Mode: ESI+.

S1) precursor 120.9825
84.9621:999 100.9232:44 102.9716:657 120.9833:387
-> Likely inorganic or metal-containing ion. This scan alone may not settle the call. (p = 0.73). Eluted at 5.3 min.

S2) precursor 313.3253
86.0989:10 110.1056:13 177.1254:14 195.0232:13 202.1100:11 211.2076:12 217.0414:11 234.1622:15 252.2575:10 258.8984:11 259.0695:17 268.2639:833[C17H34NO+ loss of C2H7N] 268.3135:11 269.2661:121 269.2986:15 270.2671:35 274.1920:11 279.2250:20 290.9004:14 296.1291:13 311.2635:13 313.3217:999[C19H41N2O+ precursor]
-> Tentative composition C19H41N2O+. This scan alone may not settle the call. (p = 0.66). Eluted at 5.3 min.
Possible structures for C19H40N2O [M+H]+ (probability): N-[3-(dimethylamino)propyl]tetradecanamide, CCCCCCCCCCCCCC(=O)NCCCN(C)C: 0.12; N-[2-(dimethylamino)ethyl]pentadecanamide, CCCCCCCCCCCCCCC(=O)NCCN(C)C: 0.06; other: 0.82

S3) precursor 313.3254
97.1007:14 124.1205:17 138.1001:15 193.1940:14 199.0677:11 211.2049:9 253.0536:9 256.1099:10 268.2639:678[C17H34NO+ loss of C2H7N] 268.3144:11 269.2681:146 270.2701:26 276.9007:14 290.9022:12 294.9134:13 297.1238:10 311.2456:15 313.3212:999[C19H41N2O+ precursor]
-> Tentative composition C19H41N2O+. This scan alone may not settle the call. (p = 0.68). Eluted at 5.3 min.
Possible structures for C19H40N2O [M+H]+ (probability): N-[3-(dimethylamino)propyl]tetradecanamide, CCCCCCCCCCCCCC(=O)NCCCN(C)C: 0.12; N-[2-(dimethylamino)ethyl]pentadecanamide, CCCCCCCCCCCCCCC(=O)NCCN(C)C: 0.06; other: 0.82

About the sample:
Source: Homo sapiens
Acquired on: maXis
Preparation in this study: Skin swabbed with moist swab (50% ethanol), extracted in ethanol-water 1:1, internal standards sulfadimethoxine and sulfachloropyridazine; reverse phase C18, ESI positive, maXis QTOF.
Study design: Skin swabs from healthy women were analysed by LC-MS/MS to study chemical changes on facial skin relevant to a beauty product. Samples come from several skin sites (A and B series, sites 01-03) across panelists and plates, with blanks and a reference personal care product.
Material: facial skin swab
Method: C18 reverse phase, ESI positive, maXis
Extract: ethanol-water 1:1
Clinical group: healthy
Project: Shiseido skin samples
